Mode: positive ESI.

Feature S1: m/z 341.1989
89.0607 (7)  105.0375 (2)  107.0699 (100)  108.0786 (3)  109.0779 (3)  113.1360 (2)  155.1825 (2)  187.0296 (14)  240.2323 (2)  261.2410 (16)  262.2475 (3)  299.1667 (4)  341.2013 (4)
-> Ion formula probably C15H33O6S+. Another ion of the same compound would help confirm this. Estimated probability 0.64. Eluted at 5.5 min.
Peak assignments: 89.0607 C4H9O2+; 107.0699 C4H11O3+; 261.2410 C15H33O3+; 341.2013 C15H33O6S+ precursor

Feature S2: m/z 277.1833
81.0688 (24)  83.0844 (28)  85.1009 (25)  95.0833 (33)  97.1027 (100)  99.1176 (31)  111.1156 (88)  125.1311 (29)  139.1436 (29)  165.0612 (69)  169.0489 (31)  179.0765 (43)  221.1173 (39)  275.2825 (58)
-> Ion formula probably C14H29O3S+. Some main peaks are unassigned, so the spectrum may be mixed. Eluted at 4.8 min.

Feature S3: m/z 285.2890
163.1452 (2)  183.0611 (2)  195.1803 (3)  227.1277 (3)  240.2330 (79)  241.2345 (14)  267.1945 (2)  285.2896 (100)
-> Likely formula C17H36N2O ([M+H]+, ion C17H37N2O+). A better scan would help confirm this. Estimated probability 0.90. Eluted at 4.8 min.
Peak assignments: 240.2330 C15H30NO+; 285.2896 C17H37N2O+ precursor
Chance of each structure for C17H36N2O [M+H]+: N-[3-(Dimethylamino)propyl]dodecanamide, CCCCCCCCCCCC(=O)NCCCN(C)C, p=0.09; N-[2-(dimethylamino)ethyl]tridecanamide, CCCCCCCCCCCCC(=O)NCCN(C)C, p=0.04; N-[3-(ethylamino)propyl]dodecanamide, CCCCCCCCCCCC(=O)NCCCNCC, p=0.03; something else, p=0.84

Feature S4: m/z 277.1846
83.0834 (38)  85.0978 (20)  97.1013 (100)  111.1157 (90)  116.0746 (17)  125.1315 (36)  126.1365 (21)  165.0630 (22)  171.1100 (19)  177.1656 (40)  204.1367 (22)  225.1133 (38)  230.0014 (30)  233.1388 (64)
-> Ion formula probably C14H29O3S+. A better scan would help confirm this. Some main peaks are unassigned, so the spectrum may be mixed. Eluted at 4.8 min.

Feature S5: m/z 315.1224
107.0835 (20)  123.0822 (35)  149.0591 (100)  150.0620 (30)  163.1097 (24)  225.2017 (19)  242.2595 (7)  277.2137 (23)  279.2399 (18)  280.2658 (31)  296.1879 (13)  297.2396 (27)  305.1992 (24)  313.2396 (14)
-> Ion formula probably C18H19O5+. Some main peaks are unassigned, so the spectrum may be mixed. Eluted at 5.1 min.

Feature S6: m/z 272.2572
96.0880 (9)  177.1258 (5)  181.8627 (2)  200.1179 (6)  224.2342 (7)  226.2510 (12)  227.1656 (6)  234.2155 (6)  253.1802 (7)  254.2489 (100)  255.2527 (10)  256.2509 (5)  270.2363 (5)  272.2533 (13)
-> Likely formula C16H33NO2 ([M+H]+, ion C16H34NO2+). A better scan would help confirm this. Estimated probability 0.92. Eluted at 5.0 min.
Peak assignments: 226.2510 C15H32N+; 254.2489 C16H32NO+

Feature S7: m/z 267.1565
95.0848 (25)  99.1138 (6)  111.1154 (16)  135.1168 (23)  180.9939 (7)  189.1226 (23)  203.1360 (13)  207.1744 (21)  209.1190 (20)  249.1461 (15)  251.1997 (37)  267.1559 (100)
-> Precursor loses H2O to 249.1461. By mass alone: 111.1154 C8H15+. No confident formula. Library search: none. Eluted at 5.7 min.

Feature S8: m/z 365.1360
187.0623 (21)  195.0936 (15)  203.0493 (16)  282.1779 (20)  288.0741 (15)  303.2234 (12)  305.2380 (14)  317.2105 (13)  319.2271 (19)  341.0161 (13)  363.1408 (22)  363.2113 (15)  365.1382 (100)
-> Composition C20H22NaO5+; not identified further. Another ion of the same compound would help confirm this. Some main peaks are unassigned, so the spectrum may be mixed. Eluted at 4.9 min.

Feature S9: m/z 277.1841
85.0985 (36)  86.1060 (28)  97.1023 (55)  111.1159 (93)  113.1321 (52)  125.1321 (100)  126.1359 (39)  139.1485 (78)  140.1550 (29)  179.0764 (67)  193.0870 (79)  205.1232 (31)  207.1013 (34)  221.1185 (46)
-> Ion formula probably C14H29O3S+. A better scan would help confirm this. Some main peaks are unassigned, so the spectrum may be mixed. Eluted at 4.7 min.

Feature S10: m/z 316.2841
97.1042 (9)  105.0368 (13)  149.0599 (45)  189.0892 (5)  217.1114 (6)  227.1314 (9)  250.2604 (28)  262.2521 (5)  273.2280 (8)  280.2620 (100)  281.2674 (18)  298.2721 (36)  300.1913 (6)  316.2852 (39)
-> Likely formula C18H37NO3 ([M+H]+, ion C18H38NO3+). Estimated probability 0.72. Eluted at 4.9 min.
Peak assignments: 262.2521 C18H32N+; 280.2620 C18H34NO+; 298.2721 C18H36NO2+; 316.2852 C18H38NO3+ precursor
Chance of each structure for C18H37NO3 [M+H]+: Prosopine, CC(O)CCCCCCCCCCC1CCC(O)C(CO)N1, p=0.12; something else, p=0.88

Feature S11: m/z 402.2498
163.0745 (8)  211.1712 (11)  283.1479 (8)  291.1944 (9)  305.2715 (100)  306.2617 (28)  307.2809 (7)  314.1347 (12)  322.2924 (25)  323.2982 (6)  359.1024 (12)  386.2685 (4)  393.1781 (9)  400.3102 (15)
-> Ion formula probably C17H40NO7S+. A better scan would help confirm this. Eluted at 5.6 min.

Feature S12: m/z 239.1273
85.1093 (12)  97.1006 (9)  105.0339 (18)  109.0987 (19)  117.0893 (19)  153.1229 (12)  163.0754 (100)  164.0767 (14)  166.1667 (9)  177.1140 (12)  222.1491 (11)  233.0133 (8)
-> Likely formula C13H18O4 ([M+H]+, ion C13H19O4+). Class: Benzene and substituted derivatives. A better scan would help confirm this. Estimated probability 0.84. Eluted at 4.1 min.
Peak assignments: 97.1006 C7H13+; 105.0339 C7H5O+; 163.0754 C10H11O2+
Chance of each structure for C13H18O4 [M+H]+: 1-(2-hydroxypropoxy)propan-2-yl benzoate, CC(O)COCC(C)OC(=O)c1ccccc1, p=0.29; 1-(1-hydroxypropan-2-yloxy)propan-2-yl benzoate, CC(CO)OCC(C)OC(=O)c1ccccc1, p=0.06; something else, p=0.65

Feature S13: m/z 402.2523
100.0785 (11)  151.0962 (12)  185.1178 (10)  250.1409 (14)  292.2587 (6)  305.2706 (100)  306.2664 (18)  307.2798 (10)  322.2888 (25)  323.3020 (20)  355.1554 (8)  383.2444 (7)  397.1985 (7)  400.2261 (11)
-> Ion formula probably C17H40NO7S+. Another ion of the same compound would help confirm this. Estimated probability 0.88. Eluted at 5.6 min.
Peak assignments: 151.0962 C6H15O4+; 185.1178 C10H17O3+; 305.2706 C17H37O4+

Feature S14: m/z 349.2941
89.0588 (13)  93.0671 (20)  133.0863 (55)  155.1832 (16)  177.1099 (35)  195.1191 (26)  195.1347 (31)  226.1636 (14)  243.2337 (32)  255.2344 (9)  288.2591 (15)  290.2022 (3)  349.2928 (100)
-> Tentatively 2-[2-[2-(2-undecoxyethoxy)ethoxy]ethoxy]ethanol, CCCCCCCCCCCOCCOCCOCCOCCO or a related isomer (C19H40O5, [M+H]+). Eluted at 5.7 min.

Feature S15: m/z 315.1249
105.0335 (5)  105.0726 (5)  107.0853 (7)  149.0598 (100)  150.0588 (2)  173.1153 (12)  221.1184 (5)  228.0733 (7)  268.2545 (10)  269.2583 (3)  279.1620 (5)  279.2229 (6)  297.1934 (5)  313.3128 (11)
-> Tentatively Diethylene glycol dibenzoate, O=C(OCCOCCOC(=O)c1ccccc1)c1ccccc1 (C18H18O5, [M+H]+). A better scan would help confirm this. Estimated probability 0.56. Eluted at 5.4 min.
Peak assignments: 105.0335 C7H5O+; 107.0853 C8H11+; 149.0598 C9H9O2+
Chance of each structure for C18H18O5 [M+H]+: Diethylene glycol dibenzoate, O=C(OCCOCCOC(=O)c1ccccc1)c1ccccc1, p=0.56; something else, p=0.44

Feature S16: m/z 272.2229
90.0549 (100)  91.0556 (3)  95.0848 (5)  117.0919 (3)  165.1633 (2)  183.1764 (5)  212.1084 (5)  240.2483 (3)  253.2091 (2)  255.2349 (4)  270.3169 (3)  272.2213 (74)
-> Likely formula C15H29NO3 ([M+H]+, ion C15H30NO3+). A better scan would help confirm this. Estimated probability 0.83. Eluted at 5.7 min.
Peak assignments: 90.0549 C3H8NO2+; 95.0848 C7H11+; 272.2213 C15H30NO3+ precursor
Chance of each structure for C15H29NO3 [M+H]+: N-Dodecanoyl-N-methylglycine, CCCCCCCCCCCC(=O)N(C)CC(=O)O, p=0.43; something else, p=0.57

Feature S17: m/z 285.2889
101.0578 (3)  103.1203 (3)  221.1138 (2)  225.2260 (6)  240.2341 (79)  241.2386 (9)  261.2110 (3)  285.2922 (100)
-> Composition C17H37N2O+; not identified further. A better scan would help confirm this. Eluted at 4.7 min.

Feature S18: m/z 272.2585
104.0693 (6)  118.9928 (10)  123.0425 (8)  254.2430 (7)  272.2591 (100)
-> Ion formula probably C16H34NO2+. A better scan would help confirm this. Eluted at 4.9 min.

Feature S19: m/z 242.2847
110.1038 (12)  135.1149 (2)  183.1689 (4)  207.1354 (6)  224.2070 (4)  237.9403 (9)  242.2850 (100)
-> Ion formula probably C16H36N+. Eluted at 5.7 min.

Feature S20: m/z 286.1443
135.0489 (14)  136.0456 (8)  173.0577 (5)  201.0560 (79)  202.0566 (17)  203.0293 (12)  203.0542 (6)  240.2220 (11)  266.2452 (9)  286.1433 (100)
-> Composition C17H20NO3+; not identified further. Class: Benzodioxoles. A better scan would help confirm this. Estimated probability 0.96. Eluted at 5.0 min.
Peak assignments: 201.0560 C12H9O3+; 286.1433 C17H20NO3+ precursor

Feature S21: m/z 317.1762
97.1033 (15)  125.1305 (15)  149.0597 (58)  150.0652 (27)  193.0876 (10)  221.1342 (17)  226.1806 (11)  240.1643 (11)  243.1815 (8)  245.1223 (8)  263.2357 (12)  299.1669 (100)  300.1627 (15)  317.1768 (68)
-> Ion formula probably C19H25O4+. A better scan would help confirm this. Eluted at 4.8 min.

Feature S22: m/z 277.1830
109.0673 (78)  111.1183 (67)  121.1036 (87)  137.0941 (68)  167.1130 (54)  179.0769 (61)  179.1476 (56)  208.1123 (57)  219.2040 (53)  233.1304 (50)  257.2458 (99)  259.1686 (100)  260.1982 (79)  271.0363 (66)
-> Ion formula probably C14H29O3S+. A better scan would help confirm this. Some main peaks are unassigned, so the spectrum may be mixed. Eluted at 4.5 min.

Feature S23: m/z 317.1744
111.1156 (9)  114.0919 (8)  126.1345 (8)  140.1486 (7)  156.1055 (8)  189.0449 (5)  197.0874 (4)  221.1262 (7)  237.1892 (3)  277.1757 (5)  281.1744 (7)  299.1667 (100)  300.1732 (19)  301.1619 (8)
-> Ion formula probably C19H25O4+. A better scan would help confirm this. Eluted at 4.8 min.

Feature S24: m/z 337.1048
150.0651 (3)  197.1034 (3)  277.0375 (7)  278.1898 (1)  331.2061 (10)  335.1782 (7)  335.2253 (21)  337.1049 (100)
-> Ion formula probably C18H18NaO5+. Another ion of the same compound would help confirm this. Eluted at 5.7 min.

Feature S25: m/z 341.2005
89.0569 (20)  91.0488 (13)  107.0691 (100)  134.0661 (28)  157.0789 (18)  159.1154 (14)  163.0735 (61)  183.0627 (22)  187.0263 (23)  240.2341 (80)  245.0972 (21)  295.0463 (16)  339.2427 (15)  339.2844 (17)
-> Ion formula probably C15H33O6S+. A better scan would help confirm this. Some main peaks are unassigned, so the spectrum may be mixed. Eluted at 5.3 min.

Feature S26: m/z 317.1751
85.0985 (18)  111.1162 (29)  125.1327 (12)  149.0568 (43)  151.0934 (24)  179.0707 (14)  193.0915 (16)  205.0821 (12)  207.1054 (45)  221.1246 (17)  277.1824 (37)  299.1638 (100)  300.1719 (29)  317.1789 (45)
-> Ion formula probably C19H25O4+. A better scan would help confirm this. Eluted at 4.7 min.

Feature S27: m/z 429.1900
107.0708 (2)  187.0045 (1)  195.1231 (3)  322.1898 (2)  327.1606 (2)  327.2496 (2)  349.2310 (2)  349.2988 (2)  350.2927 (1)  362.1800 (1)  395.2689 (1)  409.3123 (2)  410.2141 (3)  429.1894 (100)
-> Ion formula probably C22H30NaO7+. A better scan would help confirm this. Eluted at 5.6 min.

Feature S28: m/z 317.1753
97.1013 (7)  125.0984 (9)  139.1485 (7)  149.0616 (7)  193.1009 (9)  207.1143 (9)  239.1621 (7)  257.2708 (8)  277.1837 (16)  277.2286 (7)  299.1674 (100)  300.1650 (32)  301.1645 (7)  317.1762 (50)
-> Composition C19H25O4+; not identified further. A better scan would help confirm this. Eluted at 4.8 min.

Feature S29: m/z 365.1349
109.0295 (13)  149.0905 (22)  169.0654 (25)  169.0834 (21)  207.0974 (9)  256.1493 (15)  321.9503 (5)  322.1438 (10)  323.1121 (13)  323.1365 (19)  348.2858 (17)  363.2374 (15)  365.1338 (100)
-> Composition C20H22NaO5+; not identified further. Another ion of the same compound would help confirm this. Eluted at 5.2 min.

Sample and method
Sample origin: Homo sapiens
Instrument: maXis
Preparation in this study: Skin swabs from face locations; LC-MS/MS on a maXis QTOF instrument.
Material: facial skin swab
Treatment: Colgate facial cleanser
Time: day 14, 24 hours after use
Project: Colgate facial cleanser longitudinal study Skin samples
